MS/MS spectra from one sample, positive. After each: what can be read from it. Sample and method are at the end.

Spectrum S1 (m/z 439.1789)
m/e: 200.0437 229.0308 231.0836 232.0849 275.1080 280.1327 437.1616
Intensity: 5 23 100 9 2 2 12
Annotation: Tentative formulas, best first: C23H27N4O3S+ (96% of fragment height). Eluted at 28 s.

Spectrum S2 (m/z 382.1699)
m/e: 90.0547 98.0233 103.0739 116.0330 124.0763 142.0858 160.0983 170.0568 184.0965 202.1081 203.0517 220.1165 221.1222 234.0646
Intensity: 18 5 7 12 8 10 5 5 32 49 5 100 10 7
ann: [C3H8NO2+] [C4H4NO2+] [C5H11O2+] [C4H6NO3+] [C7H10NO+] [C7H12NO2+] - - [C9H14NO3+] [C9H16NO4+] - [C9H18NO5+] - -
Annotation: Tentatively CC(C)(COC1OC(CO)C(O)C(O)C1O)C(O)C(=O)NCCC(=O)O or a related isomer (C15H27NO10, [M+H]+). Likely class: Fatty Acyls. Estimated probability 0.56. Eluted at 46 s.
Chance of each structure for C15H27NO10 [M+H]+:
0.24 CC(C)(COC1OC(CO)C(O)C(O)C1O)C(O)C(=O)NCCC(=O)O
0.76 something else

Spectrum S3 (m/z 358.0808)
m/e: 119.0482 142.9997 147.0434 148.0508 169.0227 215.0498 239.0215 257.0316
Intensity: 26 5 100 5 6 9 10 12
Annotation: Tentative formulas, best first: C12H16N5O6S+ (100% of fragment height). Low-mass fragments fit 169.0227 C6H5N2O4+. Eluted at 96 s.

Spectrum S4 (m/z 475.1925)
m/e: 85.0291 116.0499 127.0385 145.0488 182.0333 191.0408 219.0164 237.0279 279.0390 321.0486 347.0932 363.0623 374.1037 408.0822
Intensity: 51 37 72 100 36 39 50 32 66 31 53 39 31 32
ann: [C4H5O2+] [C8H6N+] [C6H7O3+] [C6H9O4+] - - - - - - - - - -
Annotation: Tentatively amygdalin, N#CC(OC1OC(COC2OC(CO)C(O)C(O)C2O)C(O)C(O)C1O)c1ccccc1 or a related isomer (C20H27NO11, [M+NH4]+). Estimated probability 0.58. Eluted at 149 s.
Chance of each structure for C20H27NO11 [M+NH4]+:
0.58 amygdalin, N#CC(OC1OC(COC2OC(CO)C(O)C(O)C2O)C(O)C(O)C1O)c1ccccc1
0.04 N#CC(OC1C(CO)OC(OCC2OC(O)C(O)C(O)C2O)C(O)C1O)c1ccccc1
0.03 Eucalyptosin A, N#CC(OC1OC(CO)C(O)C(O)C1OC1OC(CO)C(O)C(O)C1O)c1ccccc1
0.35 something else

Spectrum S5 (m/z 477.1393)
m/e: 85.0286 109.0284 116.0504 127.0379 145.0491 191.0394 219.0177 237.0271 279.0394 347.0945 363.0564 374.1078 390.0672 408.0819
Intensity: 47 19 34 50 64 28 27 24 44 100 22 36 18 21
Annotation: Low-mass fragments fit 116.0504 C8H6N+, 85.0286 C4H5O2+. Eluted at 150 s.

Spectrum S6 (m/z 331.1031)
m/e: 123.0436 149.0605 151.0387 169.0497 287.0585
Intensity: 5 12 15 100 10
ann: [C7H7O2+] [C9H9O2+] [C8H7O3+] [C8H9O4+] -
Annotation: Ion C14H19O9+, likely [M+H]+ of C14H18O9; structure open. Estimated probability 0.76. Eluted at 180 s.
Chance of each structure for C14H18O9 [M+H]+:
0.22 Myrciaphenone A, CC(=O)c1c(O)cc(O)cc1OC1OC(CO)C(O)C(O)C1O
0.08 Phloracetophenone 4'-O-glucoside, CC(=O)c1c(O)cc(OC2OC(CO)C(O)C(O)C2O)cc1O
0.03 CC(=O)c1cc(O)c(O)c(OC2OC(CO)C(O)C(O)C2O)c1
0.67 something else

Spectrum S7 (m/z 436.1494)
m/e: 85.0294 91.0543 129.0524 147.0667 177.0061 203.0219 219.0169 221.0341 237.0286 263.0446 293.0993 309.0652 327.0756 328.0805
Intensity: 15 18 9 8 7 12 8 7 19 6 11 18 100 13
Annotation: Tentative formulas, best first: C23H22N3O6+ (94% of fragment height). Low-mass fragments fit 91.0543 C7H7+, 85.0294 C4H5O2+. Eluted at 196 s.

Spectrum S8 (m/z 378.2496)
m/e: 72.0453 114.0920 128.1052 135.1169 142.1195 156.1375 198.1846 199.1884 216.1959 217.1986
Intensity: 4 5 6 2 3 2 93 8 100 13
ann: [C3H6NO+] [C6H12NO+] - - - - [C12H24NO+] - [C12H26NO2+] -
Annotation: Best ion formula, uncertain: C18H36NO7+. Estimated probability 0.76. Eluted at 251 s.
Chance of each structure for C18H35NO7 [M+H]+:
0.09 CCCCCCCC(=O)NCCCCOC1OC(CO)C(O)C(O)C1O
0.03 CCCCCCCCCC(=O)NCCOC1OC(CO)C(O)C(O)C1O (in silico)
0.88 something else

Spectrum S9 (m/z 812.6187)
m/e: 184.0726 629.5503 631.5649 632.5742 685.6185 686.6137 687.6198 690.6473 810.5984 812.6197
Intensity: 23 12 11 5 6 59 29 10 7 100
ann: - - - - - [C41H85NO4P+] - - - [precursor]
Annotation: Best ion formula, uncertain: C44H88NNaO8P+. Another ion of the same compound would help confirm this. Estimated probability 0.87. Eluted at 539 s.

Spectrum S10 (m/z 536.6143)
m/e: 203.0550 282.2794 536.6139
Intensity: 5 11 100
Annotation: The ion is C37H78N+. This scan alone may not settle the call. Eluted at 586 s.

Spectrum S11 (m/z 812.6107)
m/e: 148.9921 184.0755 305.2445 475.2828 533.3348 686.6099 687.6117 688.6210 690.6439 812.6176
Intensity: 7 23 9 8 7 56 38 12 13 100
ann: - [C12H10NO+] [C20H33O2+] [C24H44O7P+] - [C44H80NO4+] - [C44H82NO4+] - [precursor]
Annotation: Best ion formula, uncertain: C46H87NO8P+. This scan alone may not settle the call. Estimated probability 0.62. Eluted at 635 s.

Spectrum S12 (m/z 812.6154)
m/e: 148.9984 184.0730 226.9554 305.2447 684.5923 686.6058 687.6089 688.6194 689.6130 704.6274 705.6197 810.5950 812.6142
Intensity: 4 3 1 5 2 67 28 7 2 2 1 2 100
ann: - - - - - [C42H81NNaO4+] - [C42H83NNaO4+] - - - - [precursor]
Annotation: Ion C44H88NNaO8P+, likely [M+Na]+ of C44H88NO8P; structure open. Another ion of the same compound would help confirm this. Estimated probability 0.72. Eluted at 788 s.

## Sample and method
Source given for the study: food metagenome
Acquired on: maXis
Study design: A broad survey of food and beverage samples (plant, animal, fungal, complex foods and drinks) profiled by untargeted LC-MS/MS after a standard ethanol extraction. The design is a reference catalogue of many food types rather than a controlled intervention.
Material: Cherry_pie_filling
Method: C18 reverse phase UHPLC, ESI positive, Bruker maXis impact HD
Extract: ethanol-water (19:1)
Setting: solid material, frozen
Food category: food_source_plant
Title: GFOP - Food - Beverage - Data set 1
